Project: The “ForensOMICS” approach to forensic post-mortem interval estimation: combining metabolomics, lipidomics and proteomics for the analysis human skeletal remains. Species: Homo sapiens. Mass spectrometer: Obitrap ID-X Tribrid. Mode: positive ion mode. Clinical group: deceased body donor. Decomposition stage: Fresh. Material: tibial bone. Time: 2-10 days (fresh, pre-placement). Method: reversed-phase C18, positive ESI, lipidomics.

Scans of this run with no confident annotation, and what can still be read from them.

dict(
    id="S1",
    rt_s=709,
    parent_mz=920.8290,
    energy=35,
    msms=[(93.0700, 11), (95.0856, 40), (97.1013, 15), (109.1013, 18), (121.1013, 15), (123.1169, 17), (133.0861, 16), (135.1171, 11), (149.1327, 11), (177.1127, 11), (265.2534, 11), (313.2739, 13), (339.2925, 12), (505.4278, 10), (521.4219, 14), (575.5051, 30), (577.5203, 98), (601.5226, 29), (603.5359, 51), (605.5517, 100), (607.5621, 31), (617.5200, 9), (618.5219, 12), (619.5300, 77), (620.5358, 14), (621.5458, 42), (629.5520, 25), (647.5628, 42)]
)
Tentative composition C57H110NO7+.
Assigned peaks: 93.0700 = C7H9+ | 95.0856 = C7H11+ | 97.1013 = C7H13+ | 109.1013 = C8H13+ | 123.1169 = C9H15+ | 149.1327 = C11H17+ | 265.2534 = C18H33O+ | 313.2739 = C19H37O3+ | 339.2925 = C24H37N+• | 521.4219 = C32H57O5+ | 575.5051 = C37H67O4+ | 577.5203 = C37H69O4+ | 603.5359 = C39H71O4+ | 605.5517 = C39H73O4+ | 618.5219 = C39H70O5+• | 619.5300 = C39H71O5+ | 621.5458 = C39H73O5+ | 647.5628 = C41H75O5+

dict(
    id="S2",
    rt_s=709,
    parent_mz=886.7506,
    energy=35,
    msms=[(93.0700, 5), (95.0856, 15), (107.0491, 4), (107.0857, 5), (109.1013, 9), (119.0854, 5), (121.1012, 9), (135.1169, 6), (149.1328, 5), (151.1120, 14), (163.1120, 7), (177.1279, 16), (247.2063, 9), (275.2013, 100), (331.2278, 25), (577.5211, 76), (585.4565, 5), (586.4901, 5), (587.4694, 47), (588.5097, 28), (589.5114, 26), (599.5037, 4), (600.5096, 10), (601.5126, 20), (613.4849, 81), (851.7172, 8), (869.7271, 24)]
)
Tentative composition C55H100NO7+. The spectrum may be mixed.
Assigned peaks: 93.0700 = C7H9+ | 95.0856 = C7H11+ | 107.0491 = C7H7O+ | 107.0857 = C8H11+ | 109.1013 = C8H13+ | 119.0854 = C9H11+ | 149.1328 = C11H17+ | 151.1120 = C10H15O+ | 163.1120 = C11H15O+ | 177.1279 = C12H17O+ | 247.2063 = C17H27O+ | 275.2013 = C18H27O2+ | 331.2278 = C21H31O3+ | 577.5211 = C37H69O4+ | 587.4694 = C37H63O5+ | 588.5097 = C38H68O4+• | 599.5037 = C39H67O4+ | 600.5096 = C39H68O4+• | 613.4849 = C39H65O5+ | 869.7271 = C55H97O7+ loss of NH3

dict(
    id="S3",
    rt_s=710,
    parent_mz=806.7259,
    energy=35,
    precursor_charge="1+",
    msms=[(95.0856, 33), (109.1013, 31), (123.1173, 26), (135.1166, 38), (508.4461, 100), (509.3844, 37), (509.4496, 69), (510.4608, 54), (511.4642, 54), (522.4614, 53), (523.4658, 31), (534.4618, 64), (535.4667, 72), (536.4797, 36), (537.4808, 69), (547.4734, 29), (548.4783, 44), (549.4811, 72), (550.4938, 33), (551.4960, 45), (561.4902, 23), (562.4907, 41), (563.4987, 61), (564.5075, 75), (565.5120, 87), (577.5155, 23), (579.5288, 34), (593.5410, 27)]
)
Ion formula C50H96NO6+; adduct and structure open.

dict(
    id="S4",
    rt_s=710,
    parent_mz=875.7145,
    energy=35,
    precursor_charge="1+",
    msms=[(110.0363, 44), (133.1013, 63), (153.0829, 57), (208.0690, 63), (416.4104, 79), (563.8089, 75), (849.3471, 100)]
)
Ion formula C55H96NaO6+; adduct and structure open. A better scan would help confirm this. Much of the strong signal is not assigned to this ion.

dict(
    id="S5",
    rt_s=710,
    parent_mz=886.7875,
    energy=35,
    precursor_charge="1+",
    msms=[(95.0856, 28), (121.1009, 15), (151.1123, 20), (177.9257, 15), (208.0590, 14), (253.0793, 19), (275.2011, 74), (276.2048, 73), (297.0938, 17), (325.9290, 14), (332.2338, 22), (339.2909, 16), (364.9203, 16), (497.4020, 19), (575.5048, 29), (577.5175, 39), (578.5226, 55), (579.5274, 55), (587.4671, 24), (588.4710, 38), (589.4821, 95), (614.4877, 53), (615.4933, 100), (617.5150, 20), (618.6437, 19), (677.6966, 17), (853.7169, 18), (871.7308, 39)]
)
Tentative composition C56H104NO6+.

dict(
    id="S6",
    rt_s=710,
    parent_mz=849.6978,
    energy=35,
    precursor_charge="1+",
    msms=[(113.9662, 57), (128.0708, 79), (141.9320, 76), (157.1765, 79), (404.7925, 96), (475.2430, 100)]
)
Tentative composition C55H93O6+. A better scan would help confirm this. Much of the strong signal is not assigned to this ion. The spectrum may be mixed.

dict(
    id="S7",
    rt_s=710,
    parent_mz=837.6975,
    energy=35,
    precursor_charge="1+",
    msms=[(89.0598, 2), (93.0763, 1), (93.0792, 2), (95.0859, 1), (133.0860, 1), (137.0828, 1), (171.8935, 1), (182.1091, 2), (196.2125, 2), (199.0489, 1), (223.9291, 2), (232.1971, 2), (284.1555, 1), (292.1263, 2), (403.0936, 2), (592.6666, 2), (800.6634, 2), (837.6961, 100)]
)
Tentative composition C54H93O6+. A better scan would help confirm this.

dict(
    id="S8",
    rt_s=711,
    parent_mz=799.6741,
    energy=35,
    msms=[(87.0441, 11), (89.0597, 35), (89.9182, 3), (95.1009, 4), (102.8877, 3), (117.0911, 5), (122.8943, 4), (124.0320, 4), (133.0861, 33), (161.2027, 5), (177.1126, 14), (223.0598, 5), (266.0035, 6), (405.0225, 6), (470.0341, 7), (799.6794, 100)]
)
Small ions: 133.0861 C6H13O3+, 117.0911 C6H13O2+, 89.0597 C4H9O2+, 87.0441 C4H7O2+. Possible markers: 133.0861 (polyethylene glycol unit), 89.0597 (polyethylene glycol unit).

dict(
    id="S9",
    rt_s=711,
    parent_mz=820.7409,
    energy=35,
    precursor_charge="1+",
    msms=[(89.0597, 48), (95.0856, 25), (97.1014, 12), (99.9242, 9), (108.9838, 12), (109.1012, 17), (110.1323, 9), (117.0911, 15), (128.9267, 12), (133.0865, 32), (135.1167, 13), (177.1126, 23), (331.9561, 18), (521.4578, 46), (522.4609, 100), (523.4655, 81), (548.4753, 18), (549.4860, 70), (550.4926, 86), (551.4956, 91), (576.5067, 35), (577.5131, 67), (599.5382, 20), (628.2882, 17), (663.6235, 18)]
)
Ion formula C51H98NO6+; adduct and structure open.

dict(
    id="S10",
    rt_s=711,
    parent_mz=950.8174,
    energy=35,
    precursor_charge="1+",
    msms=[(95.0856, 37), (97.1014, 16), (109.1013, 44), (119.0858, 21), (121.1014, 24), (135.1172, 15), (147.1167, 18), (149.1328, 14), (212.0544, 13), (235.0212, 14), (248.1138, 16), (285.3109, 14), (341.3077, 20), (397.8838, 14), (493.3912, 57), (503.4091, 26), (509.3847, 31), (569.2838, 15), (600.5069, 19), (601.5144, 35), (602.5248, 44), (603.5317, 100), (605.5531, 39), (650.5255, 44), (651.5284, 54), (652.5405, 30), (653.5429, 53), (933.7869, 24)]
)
Ion formula C61H108NO6+; adduct and structure open. A better scan would help confirm this.
Assigned peaks: 95.0856 = C7H11+ | 97.1014 = C7H13+ | 109.1013 = C8H13+ | 119.0858 = C9H11+ | 147.1167 = C11H15+ | 149.1328 = C11H17+ | 248.1138 = C10H18NO6+ | 341.3077 = C24H39N+• | 503.4091 = C32H55O4+ | 509.3847 = C30H53O6+ | 602.5248 = C39H70O4+• | 650.5255 = C43H70O4+• | 652.5405 = C43H72O4+•

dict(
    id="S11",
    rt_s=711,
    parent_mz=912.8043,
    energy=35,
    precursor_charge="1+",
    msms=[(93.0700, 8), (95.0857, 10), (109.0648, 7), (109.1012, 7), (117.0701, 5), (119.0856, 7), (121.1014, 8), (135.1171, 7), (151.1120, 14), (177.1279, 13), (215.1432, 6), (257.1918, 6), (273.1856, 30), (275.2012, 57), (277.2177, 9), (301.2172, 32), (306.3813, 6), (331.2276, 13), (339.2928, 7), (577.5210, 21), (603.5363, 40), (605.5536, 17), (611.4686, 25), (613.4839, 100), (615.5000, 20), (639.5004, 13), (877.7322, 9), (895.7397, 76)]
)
Ion C58H106NO6+, likely [M+NH4]+ of C58H102O6; structure open.
Assigned peaks: 93.0700 = C7H9+ | 95.0857 = C7H11+ | 109.0648 = C7H9O+ | 109.1012 = C8H13+ | 117.0701 = C9H9+ | 119.0856 = C9H11+ | 151.1120 = C10H15O+ | 177.1279 = C12H17O+ | 215.1432 = C15H19O+ | 273.1856 = C18H25O2+ | 275.2012 = C18H27O2+ | 301.2172 = C20H29O2+ | 331.2276 = C21H31O3+ | 577.5210 = C37H69O4+ | 603.5363 = C39H71O4+ | 605.5536 = C42H71NO+• | 613.4839 = C39H65O5+ | 615.5000 = C39H67O5+

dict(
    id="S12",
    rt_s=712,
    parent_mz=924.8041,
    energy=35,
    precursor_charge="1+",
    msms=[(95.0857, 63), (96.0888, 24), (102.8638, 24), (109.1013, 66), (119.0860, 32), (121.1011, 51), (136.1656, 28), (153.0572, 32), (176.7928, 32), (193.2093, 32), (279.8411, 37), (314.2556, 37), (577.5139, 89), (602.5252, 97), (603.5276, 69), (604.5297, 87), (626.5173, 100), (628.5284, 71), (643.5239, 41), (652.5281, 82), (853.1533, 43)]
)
Tentative composition C59H106NO6+. Likely class: Glycerolipids.
Assigned peaks: 95.0857 = C7H11+ | 109.1013 = C8H13+ | 119.0860 = C9H11+ | 153.0572 = C11H7N+• | 602.5252 = C39H70O4+• | 604.5297 = C38H70NO4+ | 626.5173 = C40H68NO4+ | 628.5284 = C40H70NO4+ | 652.5281 = C42H70NO4+

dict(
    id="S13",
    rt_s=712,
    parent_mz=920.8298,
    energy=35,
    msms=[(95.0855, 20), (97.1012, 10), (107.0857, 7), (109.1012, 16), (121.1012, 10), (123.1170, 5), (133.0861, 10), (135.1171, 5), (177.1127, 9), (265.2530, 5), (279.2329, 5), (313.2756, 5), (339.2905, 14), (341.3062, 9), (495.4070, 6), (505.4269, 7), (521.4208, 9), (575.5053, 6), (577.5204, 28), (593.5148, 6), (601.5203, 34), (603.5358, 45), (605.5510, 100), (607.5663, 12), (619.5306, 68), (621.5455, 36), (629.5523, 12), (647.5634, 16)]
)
Ion formula C57H110NO7+; adduct and structure open. Likely class: Glycerolipids. A better scan would help confirm this.
Assigned peaks: 95.0855 = C7H11+ | 97.1012 = C7H13+ | 107.0857 = C8H11+ | 109.1012 = C8H13+ | 123.1170 = C9H15+ | 265.2530 = C18H33O+ | 279.2329 = C18H31O2+ | 339.2905 = C21H39O3+ | 341.3062 = C21H41O3+ | 505.4269 = C32H57O4+ | 521.4208 = C32H57O5+ | 575.5053 = C37H67O4+ | 577.5204 = C37H69O4+ | 593.5148 = C37H69O5+ | 603.5358 = C39H71O4+ | 605.5510 = C39H73O4+ | 607.5663 = C39H75O4+ | 619.5306 = C39H71O5+ | 621.5455 = C39H73O5+ | 647.5634 = C41H75O5+

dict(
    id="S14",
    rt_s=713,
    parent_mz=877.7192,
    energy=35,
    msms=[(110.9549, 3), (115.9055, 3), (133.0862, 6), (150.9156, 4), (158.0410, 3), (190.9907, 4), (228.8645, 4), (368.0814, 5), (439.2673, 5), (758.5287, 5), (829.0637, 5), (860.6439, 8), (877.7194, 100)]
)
Tentative composition C55H96NaO6+. What was isolated is the M+2 isotope of that ion. The spectrum may be mixed.

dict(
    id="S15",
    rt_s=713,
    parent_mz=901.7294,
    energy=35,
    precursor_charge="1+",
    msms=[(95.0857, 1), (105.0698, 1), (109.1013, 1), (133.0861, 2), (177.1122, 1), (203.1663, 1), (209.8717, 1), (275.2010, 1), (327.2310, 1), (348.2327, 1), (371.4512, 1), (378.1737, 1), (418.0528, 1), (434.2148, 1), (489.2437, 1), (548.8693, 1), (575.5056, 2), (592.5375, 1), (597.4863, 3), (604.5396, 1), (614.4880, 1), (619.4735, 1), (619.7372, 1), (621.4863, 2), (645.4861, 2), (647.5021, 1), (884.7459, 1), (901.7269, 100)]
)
Ion C57H98NaO6+, likely [M+Na]+ of C57H98O6; structure open. Likely class: Glycerolipids. A better scan would help confirm this.
Assigned peaks: 95.0857 = C7H11+ | 105.0698 = C8H9+ | 109.1013 = C8H13+ | 275.2010 = C18H27O2+ | 575.5056 = C37H67O4+ | 614.4880 = C37H67NaO5+• | 619.4735 = C41H63O4+ | 645.4861 = C41H66NaO4+ | 901.7269 = precursor

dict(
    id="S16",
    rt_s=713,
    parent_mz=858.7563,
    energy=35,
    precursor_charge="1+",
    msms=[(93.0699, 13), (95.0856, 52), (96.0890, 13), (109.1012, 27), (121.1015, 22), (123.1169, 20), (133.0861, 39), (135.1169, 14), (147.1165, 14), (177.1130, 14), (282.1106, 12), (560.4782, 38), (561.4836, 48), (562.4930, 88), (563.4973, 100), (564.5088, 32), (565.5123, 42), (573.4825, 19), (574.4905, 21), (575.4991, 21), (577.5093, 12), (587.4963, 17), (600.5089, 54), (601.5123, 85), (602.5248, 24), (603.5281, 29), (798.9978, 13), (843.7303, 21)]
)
Ion formula C54H100NO6+; adduct and structure open.

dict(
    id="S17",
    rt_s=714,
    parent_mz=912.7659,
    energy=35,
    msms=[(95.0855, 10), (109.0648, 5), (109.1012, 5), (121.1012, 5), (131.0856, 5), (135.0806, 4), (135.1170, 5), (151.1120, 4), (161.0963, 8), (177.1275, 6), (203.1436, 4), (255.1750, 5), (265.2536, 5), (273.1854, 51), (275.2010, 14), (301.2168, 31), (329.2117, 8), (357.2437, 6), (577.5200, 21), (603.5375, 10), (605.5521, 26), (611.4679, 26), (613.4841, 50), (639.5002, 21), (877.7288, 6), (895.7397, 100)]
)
Tentative composition C57H102NO7+.
Assigned peaks: 95.0855 = C7H11+ | 109.0648 = C7H9O+ | 109.1012 = C8H13+ | 131.0856 = C10H11+ | 135.0806 = C9H11O+ | 151.1120 = C10H15O+ | 161.0963 = C11H13O+ | 177.1275 = C12H17O+ | 203.1436 = C14H19O+ | 255.1750 = C18H23O+ | 265.2536 = C18H33O+ | 273.1854 = C18H25O2+ | 275.2010 = C18H27O2+ | 301.2168 = C20H29O2+ | 329.2117 = C21H29O3+ | 357.2437 = C23H33O3+ | 577.5200 = C37H69O4+ | 605.5521 = C39H73O4+ | 611.4679 = C39H63O5+ | 613.4841 = C39H65O5+ | 639.5002 = C41H67O5+ | 877.7288 = C57H97O6+ loss of H2O + NH3 | 895.7397 = C57H99O7+ loss of NH3

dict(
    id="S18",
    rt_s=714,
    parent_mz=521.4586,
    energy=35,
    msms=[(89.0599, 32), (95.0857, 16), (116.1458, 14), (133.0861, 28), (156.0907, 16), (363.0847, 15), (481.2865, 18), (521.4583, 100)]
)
Tentative composition C33H61O4+. A better scan would help confirm this.
Assigned peaks: 95.0857 = C7H11+ | 521.4583 = precursor

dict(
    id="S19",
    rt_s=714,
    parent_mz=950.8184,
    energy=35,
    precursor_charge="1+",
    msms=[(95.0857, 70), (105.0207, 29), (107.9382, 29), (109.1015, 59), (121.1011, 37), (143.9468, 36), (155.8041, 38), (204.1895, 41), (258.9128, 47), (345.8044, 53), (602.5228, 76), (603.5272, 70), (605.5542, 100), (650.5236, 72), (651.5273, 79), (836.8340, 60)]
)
Ion formula C61H108NO6+; adduct and structure open.
